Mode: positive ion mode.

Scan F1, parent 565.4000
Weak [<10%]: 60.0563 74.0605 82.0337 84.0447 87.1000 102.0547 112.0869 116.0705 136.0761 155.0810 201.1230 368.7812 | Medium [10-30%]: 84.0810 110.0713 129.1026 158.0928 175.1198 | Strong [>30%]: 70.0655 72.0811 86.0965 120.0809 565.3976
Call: By mass alone: 136.0761 C8H10NO+, 129.1026 C6H13N2O+, 120.0809 C8H10N+, 116.0705 C5H10NO2+, 112.0869 C5H10N3+, 110.0713 C5H8N3+, 86.0965 C5H12N+, 84.0810 C5H10N+, 84.0447 C4H6NO+, 72.0811 C4H10N+, 70.0655 C4H8N+. It comes off at 217 s.

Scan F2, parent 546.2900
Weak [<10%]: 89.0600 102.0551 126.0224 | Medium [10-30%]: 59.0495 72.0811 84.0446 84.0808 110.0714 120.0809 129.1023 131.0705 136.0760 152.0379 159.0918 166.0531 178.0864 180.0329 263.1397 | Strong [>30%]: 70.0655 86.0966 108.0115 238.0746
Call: By mass alone: 159.0918 C10H11N2+, 136.0760 C8H10NO+, 131.0705 C6H11O3+, 120.0809 C8H10N+, 110.0714 C5H8N3+, 86.0966 C5H12N+, 84.0808 C5H10N+, 84.0446 C4H6NO+, 72.0811 C4H10N+, 70.0655 C4H8N+, 59.0495 C3H7O+. It comes off at 217 s.

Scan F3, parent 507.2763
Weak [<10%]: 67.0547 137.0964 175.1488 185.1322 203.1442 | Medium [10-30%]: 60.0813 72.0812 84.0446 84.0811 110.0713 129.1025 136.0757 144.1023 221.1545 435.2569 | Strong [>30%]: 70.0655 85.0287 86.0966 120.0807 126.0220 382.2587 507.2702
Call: By mass alone: 144.1023 C7H14NO2+, 137.0964 C9H13O+, 129.1025 C6H13N2O+, 120.0807 C8H10N+, 110.0713 C5H8N3+, 86.0966 C5H12N+, 85.0287 C4H5O2+, 84.0811 C5H10N+, 84.0446 C4H6NO+, 72.0812 C4H10N+, 70.0655 C4H8N+, 67.0547 C5H7+, 60.0813 C3H10N+. It comes off at 217 s.

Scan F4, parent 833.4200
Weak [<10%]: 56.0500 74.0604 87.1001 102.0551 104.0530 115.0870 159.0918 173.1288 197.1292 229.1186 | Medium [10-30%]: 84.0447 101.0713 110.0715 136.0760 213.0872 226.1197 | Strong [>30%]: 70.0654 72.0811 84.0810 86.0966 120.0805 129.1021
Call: By mass alone: 173.1288 C8H17N2O2+, 159.0918 C10H11N2+, 136.0760 C8H10NO+, 120.0805 C8H10N+, 115.0870 C5H11N2O+, 102.0551 C4H8NO2+, 101.0713 C4H9N2O+, 86.0966 C5H12N+, 84.0810 C5H10N+, 84.0447 C4H6NO+, 74.0604 C3H8NO+, 72.0811 C4H10N+, 70.0654 C4H8N+, 56.0500 C3H6N+. It comes off at 218 s.

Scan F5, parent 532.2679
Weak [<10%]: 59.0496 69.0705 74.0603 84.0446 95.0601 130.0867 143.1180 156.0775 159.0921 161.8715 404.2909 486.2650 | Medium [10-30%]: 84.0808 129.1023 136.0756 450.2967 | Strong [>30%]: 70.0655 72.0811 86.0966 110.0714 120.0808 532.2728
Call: By mass alone: 120.0808 C8H10N+, 95.0601 C5H7N2+, 86.0966 C5H12N+, 84.0808 C5H10N+, 84.0446 C4H6NO+, 72.0811 C4H10N+, 70.0655 C4H8N+, 69.0705 C5H9+, 59.0496 C3H7O+. Ranked ion formulas (unconfirmed): C24H42N3O8S+ 0.31. It comes off at 218 s.

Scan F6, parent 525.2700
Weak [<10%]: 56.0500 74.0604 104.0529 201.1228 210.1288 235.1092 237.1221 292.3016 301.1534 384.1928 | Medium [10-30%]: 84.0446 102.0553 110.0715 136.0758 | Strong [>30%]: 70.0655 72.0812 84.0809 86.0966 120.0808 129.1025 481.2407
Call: Likely formula C26H38N4O6 ([M+Na]+, ion C26H38N4NaO6+). This ion alone may not settle the call. It comes off at 220 s.
Peak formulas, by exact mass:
  m/z 481.2407 C24H34N4NaO5+ (C2H4O lost)
  m/z 237.1221 C10H18N2NaO3+
  m/z 210.1288 C15H16N+
  m/z 201.1228 C9H17N2O3+
  m/z 136.0758 C8H10NO+
  m/z 129.1025 C6H13N2O+
  m/z 120.0808 C8H10N+
  m/z 110.0715 C5H8N3+
  m/z 102.0553 C4H8NO2+
  m/z 86.0966 C5H12N+
  m/z 84.0809 C5H10N+
  m/z 84.0446 C4H6NO+
  m/z 74.0604 C3H8NO+
  m/z 72.0812 C4H10N+
  m/z 70.0655 C4H8N+
  m/z 56.0500 C3H6N+

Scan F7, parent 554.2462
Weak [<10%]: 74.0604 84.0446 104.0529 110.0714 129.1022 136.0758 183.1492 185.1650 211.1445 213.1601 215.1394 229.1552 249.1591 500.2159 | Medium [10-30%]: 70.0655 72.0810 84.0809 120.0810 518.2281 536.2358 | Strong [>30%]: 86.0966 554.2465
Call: Precursor loses H2O to 536.2358, 3 H2O to 500.2159. By mass alone: 120.0810 C8H10N+, 86.0966 C5H12N+, 84.0809 C5H10N+, 84.0446 C4H6NO+, 72.0810 C4H10N+, 70.0655 C4H8N+. Ranked ion formulas (unconfirmed): C27H37N3NaO8+ 0.15. It comes off at 220 s.

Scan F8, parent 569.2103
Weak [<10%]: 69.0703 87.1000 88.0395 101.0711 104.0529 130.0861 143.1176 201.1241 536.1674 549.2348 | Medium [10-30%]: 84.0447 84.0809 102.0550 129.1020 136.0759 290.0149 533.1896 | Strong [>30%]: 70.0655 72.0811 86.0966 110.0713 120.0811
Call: Precursor loses 2 H2O to 533.1896. By mass alone: 136.0759 C8H10NO+, 120.0811 C8H10N+, 110.0713 C5H8N3+, 102.0550 C4H8NO2+, 101.0711 C4H9N2O+, 86.0966 C5H12N+, 84.0809 C5H10N+, 84.0447 C4H6NO+, 72.0811 C4H10N+, 70.0655 C4H8N+. It comes off at 223 s.

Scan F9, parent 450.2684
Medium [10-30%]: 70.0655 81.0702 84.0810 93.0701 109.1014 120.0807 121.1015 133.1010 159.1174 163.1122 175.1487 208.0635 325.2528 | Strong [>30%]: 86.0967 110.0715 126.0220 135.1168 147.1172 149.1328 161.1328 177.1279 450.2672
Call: Tentatively CC(CC(=O)NCCS(=O)(=O)O)C1CCC2C3C(O)CC4CC(O)CCC4(C)C3CCC12C or a related isomer (C25H43NO6S, [M+H-2H2O]+). Likely class: Steroids and steroid derivatives. It comes off at 223 s.
Peak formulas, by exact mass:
  m/z 450.2672 C25H40NO4S+ precursor
  m/z 325.2528 C23H33O+
  m/z 208.0635 C7H14NO4S+
  m/z 177.1279 C12H17O+
  m/z 175.1487 C13H19+
  m/z 163.1122 C11H15O+
  m/z 161.1328 C12H17+
  m/z 159.1174 C12H15+
  m/z 149.1328 C11H17+
  m/z 147.1172 C11H15+
  m/z 135.1168 C10H15+
  m/z 133.1010 C10H13+
  m/z 126.0220 C2H8NO3S+
  m/z 121.1015 C9H13+
  m/z 120.0807 C8H10N+
  m/z 109.1014 C8H13+
  m/z 93.0701 C7H9+
  m/z 86.0967 C5H12N+
  m/z 84.0810 C5H10N+
  m/z 81.0702 C6H9+
  m/z 70.0655 C4H8N+

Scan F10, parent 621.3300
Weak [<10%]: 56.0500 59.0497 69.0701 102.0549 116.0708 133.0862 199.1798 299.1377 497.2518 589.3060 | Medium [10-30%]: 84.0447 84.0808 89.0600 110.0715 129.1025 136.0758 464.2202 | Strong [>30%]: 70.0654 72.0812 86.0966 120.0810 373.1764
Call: By mass alone: 133.0862 C6H13O3+, 129.1025 C6H13N2O+, 120.0810 C8H10N+, 116.0708 C5H10NO2+, 102.0549 C4H8NO2+, 89.0600 C4H9O2+, 86.0966 C5H12N+, 84.0808 C5H10N+, 84.0447 C4H6NO+, 72.0812 C4H10N+, 70.0654 C4H8N+, 59.0497 C3H7O+. It comes off at 223 s.

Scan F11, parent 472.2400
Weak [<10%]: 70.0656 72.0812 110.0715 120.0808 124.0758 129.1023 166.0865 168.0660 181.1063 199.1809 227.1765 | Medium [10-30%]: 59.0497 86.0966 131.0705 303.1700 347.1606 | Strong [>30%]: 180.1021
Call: Best ion formula, uncertain: C20H34N5O8+. This ion alone may not settle the call. It comes off at 224 s.
Peak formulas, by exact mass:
  m/z 347.1606 C18H23N2O5+
  m/z 303.1700 C17H23N2O3+
  m/z 199.1809 C11H23N2O+
  m/z 180.1021 C10H14NO2+
  m/z 168.0660 C8H10NO3+
  m/z 131.0705 C6H11O3+
  m/z 124.0758 C7H10NO+
  m/z 86.0966 C5H12N+
  m/z 72.0812 C4H10N+
  m/z 70.0656 C4H8N+
  m/z 59.0497 C3H7O+

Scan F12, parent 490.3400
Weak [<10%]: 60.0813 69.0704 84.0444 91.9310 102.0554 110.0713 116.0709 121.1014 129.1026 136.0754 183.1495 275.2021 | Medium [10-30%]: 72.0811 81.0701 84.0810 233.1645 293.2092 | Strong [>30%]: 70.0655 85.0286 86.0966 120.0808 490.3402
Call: A weak lead: CAR 18:1;O4, C25H47NO8, [M+H]+. This scan alone may not settle the call. It comes off at 224 s.
Peak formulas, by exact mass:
  m/z 490.3402 C25H48NO8+ precursor
  m/z 136.0754 C8H10NO+
  m/z 121.1014 C9H13+
  m/z 120.0808 C8H10N+
  m/z 116.0709 C5H10NO2+
  m/z 102.0554 C4H8NO2+
  m/z 86.0966 C5H12N+
  m/z 85.0286 C4H5O2+
  m/z 84.0810 C5H10N+
  m/z 84.0444 C4H6NO+
  m/z 81.0701 C6H9+
  m/z 72.0811 C4H10N+
  m/z 70.0655 C4H8N+
  m/z 69.0704 C5H9+
  m/z 60.0813 C3H10N+

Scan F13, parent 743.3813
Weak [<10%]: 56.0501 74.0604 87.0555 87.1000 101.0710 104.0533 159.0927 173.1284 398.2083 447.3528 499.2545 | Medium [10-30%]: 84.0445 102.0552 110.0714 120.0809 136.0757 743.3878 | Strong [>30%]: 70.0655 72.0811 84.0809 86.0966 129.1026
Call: By mass alone: 129.1026 C6H13N2O+, 120.0809 C8H10N+, 110.0714 C5H8N3+, 102.0552 C4H8NO2+, 101.0710 C4H9N2O+, 86.0966 C5H12N+, 84.0809 C5H10N+, 84.0445 C4H6NO+, 74.0604 C3H8NO+, 72.0811 C4H10N+, 70.0655 C4H8N+, 56.0501 C3H6N+. It comes off at 225 s.

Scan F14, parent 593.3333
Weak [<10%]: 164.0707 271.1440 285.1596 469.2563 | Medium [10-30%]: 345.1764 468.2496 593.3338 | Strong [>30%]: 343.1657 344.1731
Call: Likely formula C33H44N4O6 ([M+H]+, ion C33H45N4O6+). Likely class: Tetrapyrroles and derivatives. It comes off at 225 s.
Peak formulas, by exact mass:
  m/z 593.3338 C33H45N4O6+ precursor
  m/z 468.2496 C26H34N3O5+
  m/z 344.1731 C19H24N2O4+•
  m/z 343.1657 C19H23N2O4+
  m/z 285.1596 C17H21N2O2+
Candidates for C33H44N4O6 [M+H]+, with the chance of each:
  16% CCC1=C(C)C(Cc2[nH]c(C=C3N=C(CC4NC(=O)C(C)C4CC)C(C)=C3CCC(=O)O)c(CCC(=O)O)c2C)NC1=O (in silico)
  84% something else

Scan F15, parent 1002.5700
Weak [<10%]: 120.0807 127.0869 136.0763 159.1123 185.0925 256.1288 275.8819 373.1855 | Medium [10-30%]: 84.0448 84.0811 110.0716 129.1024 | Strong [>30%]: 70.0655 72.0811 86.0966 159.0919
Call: By mass alone: 159.0919 C10H11N2+, 136.0763 C8H10NO+, 129.1024 C6H13N2O+, 127.0869 C6H11N2O+, 120.0807 C8H10N+, 86.0966 C5H12N+, 84.0811 C5H10N+, 84.0448 C4H6NO+, 72.0811 C4H10N+, 70.0655 C4H8N+. It comes off at 226 s.

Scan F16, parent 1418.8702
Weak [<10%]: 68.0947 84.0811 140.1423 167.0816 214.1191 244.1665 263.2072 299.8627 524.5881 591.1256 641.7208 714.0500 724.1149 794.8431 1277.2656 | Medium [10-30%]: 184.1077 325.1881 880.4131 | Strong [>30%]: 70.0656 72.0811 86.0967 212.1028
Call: By mass alone: 86.0967 C5H12N+, 84.0811 C5H10N+, 72.0811 C4H10N+, 70.0656 C4H8N+. It comes off at 226 s.

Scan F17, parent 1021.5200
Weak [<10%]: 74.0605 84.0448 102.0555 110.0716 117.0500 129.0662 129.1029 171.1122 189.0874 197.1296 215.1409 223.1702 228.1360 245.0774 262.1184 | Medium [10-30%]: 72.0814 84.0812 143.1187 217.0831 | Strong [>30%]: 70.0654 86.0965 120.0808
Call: Best ion formula, uncertain: C46H73N10O16+. It comes off at 228 s.
Peak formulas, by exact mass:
  m/z 262.1184 C13H16N3O3+
  m/z 223.1702 C14H23O2+
  m/z 197.1296 C10H17N2O2+
  m/z 189.0874 C7H13N2O4+
  m/z 171.1122 C8H15N2O2+
  m/z 143.1187 C7H15N2O+
  m/z 129.1029 C6H13N2O+
  m/z 129.0662 C5H9N2O2+
  m/z 120.0808 C8H10N+
  m/z 110.0716 C5H8N3+
  m/z 102.0555 C4H8NO2+
  m/z 86.0965 C5H12N+
  m/z 84.0812 C5H10N+
  m/z 84.0448 C4H6NO+
  m/z 74.0605 C3H8NO+
  m/z 72.0814 C4H10N+
  m/z 70.0654 C4H8N+

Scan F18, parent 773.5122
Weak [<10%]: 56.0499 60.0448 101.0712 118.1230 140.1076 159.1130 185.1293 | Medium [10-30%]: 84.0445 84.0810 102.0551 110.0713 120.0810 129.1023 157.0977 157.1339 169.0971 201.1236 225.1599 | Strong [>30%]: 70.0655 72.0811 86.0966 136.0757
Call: By mass alone: 159.1130 C7H15N2O2+, 157.1339 C8H17N2O+, 140.1076 C8H14NO+, 120.0810 C8H10N+, 118.1230 C6H16NO+, 110.0713 C5H8N3+, 102.0551 C4H8NO2+, 101.0712 C4H9N2O+, 86.0966 C5H12N+, 84.0810 C5H10N+, 84.0445 C4H6NO+, 72.0811 C4H10N+, 70.0655 C4H8N+, 60.0448 C2H6NO+, 56.0499 C3H6N+. It comes off at 228 s.

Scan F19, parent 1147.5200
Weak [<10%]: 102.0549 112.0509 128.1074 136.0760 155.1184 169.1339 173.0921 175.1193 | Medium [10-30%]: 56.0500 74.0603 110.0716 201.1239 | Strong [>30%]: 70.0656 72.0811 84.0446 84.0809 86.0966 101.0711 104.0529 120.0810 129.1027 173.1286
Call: By mass alone: 173.0921 C7H13N2O3+, 169.1339 C9H17N2O+, 155.1184 C8H15N2O+, 136.0760 C8H10NO+, 129.1027 C6H13N2O+, 128.1074 C7H14NO+, 120.0810 C8H10N+, 102.0549 C4H8NO2+, 101.0711 C4H9N2O+, 86.0966 C5H12N+, 84.0809 C5H10N+, 84.0446 C4H6NO+, 74.0603 C3H8NO+, 72.0811 C4H10N+, 70.0656 C4H8N+, 56.0500 C3H6N+. It comes off at 228 s.

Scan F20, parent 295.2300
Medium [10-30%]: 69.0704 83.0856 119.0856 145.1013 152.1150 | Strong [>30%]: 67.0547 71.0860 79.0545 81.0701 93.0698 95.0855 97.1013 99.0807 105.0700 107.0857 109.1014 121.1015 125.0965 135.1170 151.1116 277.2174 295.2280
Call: By mass alone: 95.0855 C7H11+, 93.0698 C7H9+, 83.0856 C6H11+, 81.0701 C6H9+, 79.0545 C6H7+, 71.0860 C5H11+, 69.0704 C5H9+, 67.0547 C5H7+. It comes off at 230 s.

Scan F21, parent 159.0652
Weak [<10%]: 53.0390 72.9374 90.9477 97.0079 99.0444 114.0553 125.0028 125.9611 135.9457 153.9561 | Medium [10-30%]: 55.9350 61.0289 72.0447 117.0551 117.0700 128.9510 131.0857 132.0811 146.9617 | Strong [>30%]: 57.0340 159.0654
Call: Ion formula C7H11O4+; adduct and structure open. This scan alone may not settle the call. It comes off at 231 s.
Peak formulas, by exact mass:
  m/z 159.0654 C7H11O4+ precursor
  m/z 117.0551 C5H9O3+ (C2H2O lost)
  m/z 99.0444 C5H7O2+ (C2H4O2 lost)
  m/z 61.0289 C2H5O2+ (C5H6O2 lost)
  m/z 57.0340 C3H5O+
  m/z 53.0390 C4H5+
Candidates, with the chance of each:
  15% Glyceryl diacetate, CC(=O)OCC(CO)OC(C)=O as [M+H-H2O]+
  9% (3-acetyloxy-2-hydroxypropyl) acetate, CC(=O)OCC(O)COC(C)=O as [M+H-H2O]+
  5% 2-acetyloxyprop-1-enyl acetate, CC(=O)OC=C(C)OC(C)=O as [M+H]+
  4% [(E)-3-acetyloxyprop-2-enyl] acetate, CC(=O)OC=CCOC(C)=O as [M+H]+
  67% something else

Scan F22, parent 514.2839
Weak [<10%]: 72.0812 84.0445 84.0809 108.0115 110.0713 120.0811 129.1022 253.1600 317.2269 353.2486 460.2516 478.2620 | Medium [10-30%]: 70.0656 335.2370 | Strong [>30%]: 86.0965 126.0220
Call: Best ion formula, uncertain: C26H44NO7S+. Likely class: Steroids and steroid derivatives. It comes off at 231 s.
Peak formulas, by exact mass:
  m/z 478.2620 C26H40NO5S+ (2 H2O lost)
  m/z 460.2516 C26H38NO4S+ (3 H2O lost)
  m/z 353.2486 C24H33O2+
  m/z 335.2370 C24H31O+
  m/z 317.2269 C24H29+
  m/z 126.0220 C2H8NO3S+
  m/z 120.0811 C8H10N+
  m/z 86.0965 C5H12N+
  m/z 84.0809 C5H10N+
  m/z 72.0812 C4H10N+
  m/z 70.0656 C4H8N+

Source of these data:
Sample origin: Mus musculus
Acquired on: Q Exactive
This injection: material: caecum; method: reverse phase C18, positive ESI, Q Exactive; extract: methanol-water (1:1)
Study: ABX 3D Mouse Plates 1-16
